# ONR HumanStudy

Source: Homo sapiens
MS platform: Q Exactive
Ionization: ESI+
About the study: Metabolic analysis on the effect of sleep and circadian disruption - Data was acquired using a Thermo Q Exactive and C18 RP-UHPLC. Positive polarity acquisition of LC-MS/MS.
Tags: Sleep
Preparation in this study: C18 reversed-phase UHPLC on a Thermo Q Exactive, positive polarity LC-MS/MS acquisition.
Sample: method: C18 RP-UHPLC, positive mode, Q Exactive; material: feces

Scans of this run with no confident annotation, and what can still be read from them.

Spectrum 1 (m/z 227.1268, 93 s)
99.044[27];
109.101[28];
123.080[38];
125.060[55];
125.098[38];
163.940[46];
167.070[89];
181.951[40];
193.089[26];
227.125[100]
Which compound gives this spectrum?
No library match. Formula: undetermined. Small ions: 109.101 C8H13+.

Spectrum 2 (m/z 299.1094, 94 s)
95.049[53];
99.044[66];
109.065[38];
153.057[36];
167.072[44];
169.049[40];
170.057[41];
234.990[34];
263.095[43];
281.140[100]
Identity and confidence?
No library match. Formula: undetermined.

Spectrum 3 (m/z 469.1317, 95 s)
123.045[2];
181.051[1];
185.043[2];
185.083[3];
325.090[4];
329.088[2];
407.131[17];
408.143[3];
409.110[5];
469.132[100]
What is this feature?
Tentatively COc1cc(OC2OC(COC(=O)CC(C)(O)CC(=O)O)C(O)C(O)C2O)ccc1O or a related isomer (C19H26O12, [M+Na]+). Class: Saccharolipids. (p = 0.51).
Annotated peaks: m/z 469.132 C19H26NaO12+ precursor; m/z 409.110 C17H22NaO10+ loss of C2H4O2; m/z 407.131 C18H24NaO9+ loss of CH2O3; m/z 329.088 C14H17O9+ loss of C5H9NaO3; m/z 123.045 C7H7O2+
Chance of each structure for C19H26O12 [M+Na]+: COc1cc(OC2OC(COC(=O)CC(C)(O)CC(=O)O)C(O)C(O)C2O)ccc1O: 0.51; something else: 0.49

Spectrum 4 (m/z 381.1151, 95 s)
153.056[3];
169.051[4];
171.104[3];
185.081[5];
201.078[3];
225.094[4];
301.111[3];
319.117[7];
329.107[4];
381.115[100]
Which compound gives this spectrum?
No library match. Formula: undetermined.

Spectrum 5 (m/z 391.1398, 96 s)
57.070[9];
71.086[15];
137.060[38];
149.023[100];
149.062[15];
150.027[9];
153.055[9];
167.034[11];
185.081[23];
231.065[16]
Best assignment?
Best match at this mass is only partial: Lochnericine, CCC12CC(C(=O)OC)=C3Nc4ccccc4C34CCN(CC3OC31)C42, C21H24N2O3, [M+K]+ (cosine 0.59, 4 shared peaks). Formula: undetermined. Small ions: 71.086 C5H11+, 57.070 C4H9+.

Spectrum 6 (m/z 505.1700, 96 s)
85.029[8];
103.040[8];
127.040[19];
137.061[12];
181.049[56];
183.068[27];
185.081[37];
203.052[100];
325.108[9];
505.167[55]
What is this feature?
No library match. Formula: undetermined. Small ions: 85.029 C4H5O2+.

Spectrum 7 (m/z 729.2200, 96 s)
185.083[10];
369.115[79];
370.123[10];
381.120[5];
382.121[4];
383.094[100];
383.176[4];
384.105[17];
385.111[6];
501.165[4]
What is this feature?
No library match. Formula candidates: C38H38N2O11P+ (89% of fragment height).

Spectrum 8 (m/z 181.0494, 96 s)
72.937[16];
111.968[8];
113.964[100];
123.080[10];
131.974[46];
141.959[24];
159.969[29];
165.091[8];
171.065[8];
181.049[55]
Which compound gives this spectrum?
The ion is C9H9O4+. Some main peaks are unassigned, so the spectrum may be mixed.

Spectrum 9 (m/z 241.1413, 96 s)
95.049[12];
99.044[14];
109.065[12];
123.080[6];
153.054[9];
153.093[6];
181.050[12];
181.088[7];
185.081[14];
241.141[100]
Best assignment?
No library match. Formula: undetermined.

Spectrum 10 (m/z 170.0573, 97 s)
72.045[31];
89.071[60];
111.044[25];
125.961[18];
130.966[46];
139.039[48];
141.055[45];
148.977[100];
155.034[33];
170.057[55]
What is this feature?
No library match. Formula: undetermined. Small ions: 89.071 C3H9N2O+, 72.045 C3H6NO+.

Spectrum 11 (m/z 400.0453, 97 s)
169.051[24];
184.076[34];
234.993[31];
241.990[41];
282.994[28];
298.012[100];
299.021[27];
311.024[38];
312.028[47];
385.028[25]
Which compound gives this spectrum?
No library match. Formula candidates: C17H15NNaO7S+ (95% of fragment height); C14H14N3O9S+ (95% of fragment height).

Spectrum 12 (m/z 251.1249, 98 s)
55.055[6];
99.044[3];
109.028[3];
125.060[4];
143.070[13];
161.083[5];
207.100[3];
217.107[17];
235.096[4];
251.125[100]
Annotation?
Best ion formula, uncertain: C12H20NaO4+. A better scan would help confirm this.

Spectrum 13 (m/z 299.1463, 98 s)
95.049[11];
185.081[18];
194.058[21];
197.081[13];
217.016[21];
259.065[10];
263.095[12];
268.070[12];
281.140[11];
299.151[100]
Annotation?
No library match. Formula: undetermined.

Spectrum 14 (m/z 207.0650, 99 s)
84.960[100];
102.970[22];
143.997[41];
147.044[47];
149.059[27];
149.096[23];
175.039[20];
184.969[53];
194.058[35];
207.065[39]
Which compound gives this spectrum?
The ion is C11H11O4+.

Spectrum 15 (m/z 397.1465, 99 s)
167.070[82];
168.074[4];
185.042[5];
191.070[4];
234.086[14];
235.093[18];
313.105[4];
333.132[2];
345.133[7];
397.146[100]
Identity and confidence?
Tentatively Dihydrosyringin, COc1cc(CCCO)cc(OC)c1OC1OC(CO)C(O)C(O)C1O or a related isomer (C17H26O9, [M+Na]+). (p = 0.51).
Annotated peaks: m/z 397.146 C17H26NaO9+ precursor; m/z 235.093 C11H16NaO4+ loss of C6H10O5; m/z 191.070 C11H11O3+; m/z 185.042 C6H10NaO5+; m/z 167.070 C9H11O3+
Chance of each structure for C17H26O9 [M+Na]+: Dihydrosyringin, COc1cc(CCCO)cc(OC)c1OC1OC(CO)C(O)C(O)C1O: 0.41; something else: 0.59

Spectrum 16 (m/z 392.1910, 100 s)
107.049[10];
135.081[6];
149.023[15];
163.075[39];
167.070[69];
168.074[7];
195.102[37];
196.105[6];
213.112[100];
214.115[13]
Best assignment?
Tentatively Dihydrosyringin, COc1cc(CCCO)cc(OC)c1OC1OC(CO)C(O)C(O)C1O or a related isomer (C17H26O9, [M+NH4]+). Class: Organooxygen compounds. (p = 0.62).
Annotated peaks: m/z 213.112 C11H17O4+ loss of C6H13NO5; m/z 195.102 C11H15O3+ loss of C6H15NO6; m/z 167.070 C9H11O3+; m/z 163.075 C10H11O2+; m/z 149.023 C8H5O3+; m/z 135.081 C9H11O+; m/z 107.049 C7H7O+
Chance of each structure for C17H26O9 [M+NH4]+: Dihydrosyringin, COc1cc(CCCO)cc(OC)c1OC1OC(CO)C(O)C(O)C1O: 0.62; something else: 0.38

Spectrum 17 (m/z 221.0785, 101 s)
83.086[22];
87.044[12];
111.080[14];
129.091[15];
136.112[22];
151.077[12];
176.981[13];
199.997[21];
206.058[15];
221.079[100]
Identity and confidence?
Ion C10H14NaO4+, likely [M+Na]+ of C10H14O4; structure open.

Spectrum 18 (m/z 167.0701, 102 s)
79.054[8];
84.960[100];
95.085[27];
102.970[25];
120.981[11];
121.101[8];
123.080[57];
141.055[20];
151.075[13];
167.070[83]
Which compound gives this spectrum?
Ion C9H11O3+, likely [M+H]+ of C9H10O3; structure open.

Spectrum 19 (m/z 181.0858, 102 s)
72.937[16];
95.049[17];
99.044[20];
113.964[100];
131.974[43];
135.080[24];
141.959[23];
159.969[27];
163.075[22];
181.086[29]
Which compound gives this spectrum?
Best ion formula, uncertain: C10H13O3+. Some main peaks are unassigned, so the spectrum may be mixed.

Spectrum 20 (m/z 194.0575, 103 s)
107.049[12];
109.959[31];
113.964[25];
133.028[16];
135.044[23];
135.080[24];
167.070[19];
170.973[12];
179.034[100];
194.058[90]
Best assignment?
Probably not a sample metabolite as such: calcium adduct ion, CaC5H13N3ONa+. (p = 0.57)

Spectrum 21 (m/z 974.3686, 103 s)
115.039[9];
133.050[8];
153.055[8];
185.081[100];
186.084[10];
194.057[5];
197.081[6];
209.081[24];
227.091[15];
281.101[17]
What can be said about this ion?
Best ion formula, uncertain: C40H64NO26+. (p = 0.67).
Annotated peaks: m/z 281.101 C14H17O6+; m/z 227.091 C11H15O5+; m/z 209.081 C11H13O4+; m/z 197.081 C10H13O4+; m/z 185.081 C9H13O4+; m/z 153.055 C8H9O3+; m/z 133.050 C5H9O4+; m/z 115.039 C5H7O3+

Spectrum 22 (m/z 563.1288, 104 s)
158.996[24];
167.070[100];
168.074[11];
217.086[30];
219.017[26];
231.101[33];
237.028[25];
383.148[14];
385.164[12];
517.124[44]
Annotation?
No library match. Formula: undetermined. Precursor loses CH2O2 to 517.124.

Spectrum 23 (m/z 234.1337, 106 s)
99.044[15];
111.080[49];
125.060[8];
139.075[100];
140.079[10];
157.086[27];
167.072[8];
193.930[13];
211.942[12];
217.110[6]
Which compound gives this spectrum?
Best ion formula, uncertain: C10H20NO5+. This ion alone may not settle the call. (p = 0.85).
Annotated peaks: m/z 157.086 C8H13O3+ loss of C2H7NO2; m/z 139.075 C8H11O2+ loss of C2H9NO3; m/z 125.060 C7H9O2+ loss of C3H11NO3; m/z 111.080 C7H11O+ loss of C3H9NO4; m/z 99.044 C5H7O2+ loss of C5H13NO3

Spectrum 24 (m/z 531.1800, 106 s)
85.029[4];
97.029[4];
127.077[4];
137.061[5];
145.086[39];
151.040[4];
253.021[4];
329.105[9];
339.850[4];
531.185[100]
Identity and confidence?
Ion C25H32NaO11+, likely [M+Na]+ of C25H32O11; structure open. This ion alone may not settle the call. (p = 0.89).
Annotated peaks: m/z 531.185 C25H32NaO11+ precursor; m/z 329.105 C11H21O11+; m/z 145.086 C7H13O3+; m/z 127.077 C7H11O2+; m/z 97.029 C5H5O2+; m/z 85.029 C4H5O2+

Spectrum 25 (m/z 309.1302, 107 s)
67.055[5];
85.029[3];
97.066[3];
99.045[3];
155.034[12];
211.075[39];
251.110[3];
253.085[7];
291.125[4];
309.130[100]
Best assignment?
The ion is C14H22NaO6+. This ion alone may not settle the call.

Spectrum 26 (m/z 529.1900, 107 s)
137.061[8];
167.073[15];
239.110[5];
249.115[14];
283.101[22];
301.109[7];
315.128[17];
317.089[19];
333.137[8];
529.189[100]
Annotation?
Ion C22H34NaO13+, likely [M+Na]+ of C22H34O13; structure open. A better scan would help confirm this. (p = 0.90).
Annotated peaks: m/z 529.189 C22H34NaO13+ precursor; m/z 333.137 C11H25O11+ loss of C11H9NaO2; m/z 317.089 C13H17O9+; m/z 315.128 C11H23O10+; m/z 283.101 C10H19O9+

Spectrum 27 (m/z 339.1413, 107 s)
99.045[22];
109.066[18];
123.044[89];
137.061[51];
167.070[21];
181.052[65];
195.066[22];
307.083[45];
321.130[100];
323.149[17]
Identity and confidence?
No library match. Formula candidates: C15H22F3O5+ (86% of fragment height). Precursor loses H2O to 321.130. Small ions: 109.066 C7H9O+, 99.045 C5H7O2+.

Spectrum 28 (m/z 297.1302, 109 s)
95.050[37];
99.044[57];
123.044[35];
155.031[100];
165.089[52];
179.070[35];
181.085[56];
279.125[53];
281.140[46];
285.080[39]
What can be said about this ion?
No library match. Formula: undetermined. Precursor loses C5H8O4 to 165.089. Small ions: 95.050 C6H7O+.

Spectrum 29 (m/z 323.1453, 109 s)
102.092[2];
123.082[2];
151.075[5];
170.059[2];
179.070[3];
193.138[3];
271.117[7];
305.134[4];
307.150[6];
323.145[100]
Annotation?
Ion C15H24NaO6+, likely [M+Na]+ of C15H24O6; structure open. This ion alone may not settle the call. (p = 0.71).
Annotated peaks: m/z 323.145 C15H24NaO6+ precursor; m/z 305.134 C15H22NaO5+ loss of H2O; m/z 179.070 C10H11O3+ loss of C5H13NaO3; m/z 151.075 C9H11O2+ loss of C6H13NaO4

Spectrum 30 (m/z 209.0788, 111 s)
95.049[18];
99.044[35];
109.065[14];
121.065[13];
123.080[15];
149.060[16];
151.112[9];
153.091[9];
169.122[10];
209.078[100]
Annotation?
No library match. Formula: undetermined.

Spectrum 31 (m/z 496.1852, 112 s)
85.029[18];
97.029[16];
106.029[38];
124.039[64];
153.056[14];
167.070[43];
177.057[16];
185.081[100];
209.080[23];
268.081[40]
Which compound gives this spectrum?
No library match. Formula: undetermined. Small ions: 97.029 C5H5O2+, 85.029 C4H5O2+.

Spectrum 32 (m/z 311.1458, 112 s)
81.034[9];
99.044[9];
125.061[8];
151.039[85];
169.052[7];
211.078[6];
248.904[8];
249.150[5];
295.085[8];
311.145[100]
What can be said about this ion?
Ion C14H24NaO6+, likely [M+Na]+ of C14H24O6; structure open. (p = 0.76).
Annotated peaks: m/z 311.145 C14H24NaO6+ precursor; m/z 151.039 C8H7O3+ loss of C6H17NaO3; m/z 99.044 C5H7O2+; m/z 81.034 C5H5O+

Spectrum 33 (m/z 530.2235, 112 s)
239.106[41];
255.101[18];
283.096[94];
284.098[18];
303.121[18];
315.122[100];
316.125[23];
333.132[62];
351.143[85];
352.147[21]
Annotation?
Best ion formula, uncertain: C24H36NO12+. (p = 0.59).
Annotated peaks: m/z 351.143 C18H23O7+ loss of C6H13NO5; m/z 333.132 C18H21O6+ loss of C6H15NO6; m/z 303.121 C17H19O5+; m/z 283.096 C17H15O4+; m/z 255.101 C16H15O3+; m/z 239.106 C16H15O2+

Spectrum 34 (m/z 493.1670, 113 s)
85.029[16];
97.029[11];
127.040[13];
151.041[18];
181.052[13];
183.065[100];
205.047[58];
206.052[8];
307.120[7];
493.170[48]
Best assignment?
Ion C22H30NaO11+, likely [M+Na]+ of C22H30O11; structure open. A better scan would help confirm this. (p = 0.88).
Annotated peaks: m/z 493.170 C22H30NaO11+ precursor; m/z 307.120 C16H19O6+ loss of C6H11NaO5; m/z 205.047 C9H10NaO4+; m/z 183.065 C9H11O4+; m/z 97.029 C5H5O2+; m/z 85.029 C4H5O2+
Chance of each structure for C22H30O11 [M+Na]+: COc1cc(C(O)C(CO)Oc2c(OC)cc(C(O)C(O)CO)cc2OC)cc(OC)c1O (in silico): 0.15; something else: 0.85
